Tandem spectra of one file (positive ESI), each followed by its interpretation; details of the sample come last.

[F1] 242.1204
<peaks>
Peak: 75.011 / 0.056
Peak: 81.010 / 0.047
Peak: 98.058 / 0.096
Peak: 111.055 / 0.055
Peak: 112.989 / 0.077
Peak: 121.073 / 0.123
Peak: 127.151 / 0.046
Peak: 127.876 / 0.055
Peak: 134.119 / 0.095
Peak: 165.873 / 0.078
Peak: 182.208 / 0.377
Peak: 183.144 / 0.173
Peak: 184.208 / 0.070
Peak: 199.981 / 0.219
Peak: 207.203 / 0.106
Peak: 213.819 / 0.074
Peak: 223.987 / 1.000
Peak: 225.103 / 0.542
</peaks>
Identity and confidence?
Tentative composition C12H20NO2S+. This scan alone may not settle the call. Much of the strong signal is not assigned to this ion. Elutes at 12.7 min.

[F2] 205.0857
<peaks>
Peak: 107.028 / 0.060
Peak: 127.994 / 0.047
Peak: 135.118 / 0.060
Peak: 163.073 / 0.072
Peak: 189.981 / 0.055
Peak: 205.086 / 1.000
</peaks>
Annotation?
Tentative composition C12H13O3+. This scan alone may not settle the call. Elutes at 12.7 min.

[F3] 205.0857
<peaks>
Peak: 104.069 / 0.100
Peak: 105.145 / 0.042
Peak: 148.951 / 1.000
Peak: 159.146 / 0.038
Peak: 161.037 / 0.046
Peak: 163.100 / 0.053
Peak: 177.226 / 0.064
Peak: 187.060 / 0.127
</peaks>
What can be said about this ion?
Tentative composition C12H13O3+. This scan alone may not settle the call. Much of the strong signal is not assigned to this ion. Elutes at 12.7 min.

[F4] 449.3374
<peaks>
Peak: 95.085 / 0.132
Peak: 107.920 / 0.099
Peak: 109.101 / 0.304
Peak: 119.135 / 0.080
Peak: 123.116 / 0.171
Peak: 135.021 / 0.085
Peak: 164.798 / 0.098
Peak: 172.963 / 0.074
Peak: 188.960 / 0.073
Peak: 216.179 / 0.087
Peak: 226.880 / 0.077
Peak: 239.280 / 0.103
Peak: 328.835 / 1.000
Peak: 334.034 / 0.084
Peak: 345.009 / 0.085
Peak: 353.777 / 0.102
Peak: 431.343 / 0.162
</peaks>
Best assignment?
Tentative composition C26H45N2O4+. This scan alone may not settle the call. Elutes at 12.8 min.

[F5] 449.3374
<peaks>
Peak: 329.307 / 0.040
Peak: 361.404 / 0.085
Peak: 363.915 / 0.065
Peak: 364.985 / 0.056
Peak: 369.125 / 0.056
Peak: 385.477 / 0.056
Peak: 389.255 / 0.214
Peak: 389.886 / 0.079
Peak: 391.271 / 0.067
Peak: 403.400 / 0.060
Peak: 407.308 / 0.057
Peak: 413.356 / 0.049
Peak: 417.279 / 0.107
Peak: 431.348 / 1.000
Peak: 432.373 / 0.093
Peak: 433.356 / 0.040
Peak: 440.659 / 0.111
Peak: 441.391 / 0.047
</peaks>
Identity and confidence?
Tentative composition C26H45N2O4+. This scan alone may not settle the call. Much of the strong signal is not assigned to this ion. Elutes at 12.8 min.

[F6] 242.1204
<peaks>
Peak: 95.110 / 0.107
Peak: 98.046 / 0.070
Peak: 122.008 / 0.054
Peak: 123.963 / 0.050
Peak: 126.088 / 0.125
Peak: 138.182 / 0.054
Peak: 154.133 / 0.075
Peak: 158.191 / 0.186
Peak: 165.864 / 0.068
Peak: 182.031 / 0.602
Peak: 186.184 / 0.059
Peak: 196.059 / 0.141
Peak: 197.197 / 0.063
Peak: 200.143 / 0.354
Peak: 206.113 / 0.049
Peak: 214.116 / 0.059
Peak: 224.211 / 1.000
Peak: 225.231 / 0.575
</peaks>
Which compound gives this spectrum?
Tentative composition C12H20NO2S+. This scan alone may not settle the call. Much of the strong signal is not assigned to this ion. Elutes at 12.8 min.

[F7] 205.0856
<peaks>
Peak: 104.070 / 0.052
Peak: 121.101 / 0.056 "C9H13+"
Peak: 170.073 / 0.048 "C12H10O+•"
Peak: 173.983 / 0.049
Peak: 177.093 / 0.064
Peak: 187.074 / 0.062 "C12H11O2+"
Peak: 205.086 / 1.000 "precursor"
</peaks>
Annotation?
Tentative composition C12H13O3+. Elutes at 12.8 min.
Chance of each structure for C12H12O3 [M+H]+: 5-hydroxy-2,2-dimethylchromene-6-carbaldehyde, CC1(C)C=Cc2c(ccc(C=O)c2O)O1, p=9% | trispiro[2.1.25.1.29.13]dodecane-4,8,12-trione, O=C1C2(CC2)C(=O)C2(CC2)C(=O)C12CC2, p=4% | none of these, p=87%

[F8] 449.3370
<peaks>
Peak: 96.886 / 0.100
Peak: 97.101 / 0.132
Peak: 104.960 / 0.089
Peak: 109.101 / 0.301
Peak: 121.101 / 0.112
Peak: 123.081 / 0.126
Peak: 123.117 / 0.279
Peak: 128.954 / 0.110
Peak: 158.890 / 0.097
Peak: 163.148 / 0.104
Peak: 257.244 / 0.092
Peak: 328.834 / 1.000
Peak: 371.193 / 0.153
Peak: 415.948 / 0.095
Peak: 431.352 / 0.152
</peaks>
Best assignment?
Tentative composition C26H45N2O4+. This scan alone may not settle the call. Elutes at 12.9 min.

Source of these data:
Source: Homo sapiens
Acquired on: LTQ Velos ETD
Study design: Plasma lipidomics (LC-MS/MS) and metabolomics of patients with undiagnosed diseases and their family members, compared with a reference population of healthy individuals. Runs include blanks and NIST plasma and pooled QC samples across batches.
Material: blood plasma
Method: LC-MS/MS lipidomics, positive mode
Clinical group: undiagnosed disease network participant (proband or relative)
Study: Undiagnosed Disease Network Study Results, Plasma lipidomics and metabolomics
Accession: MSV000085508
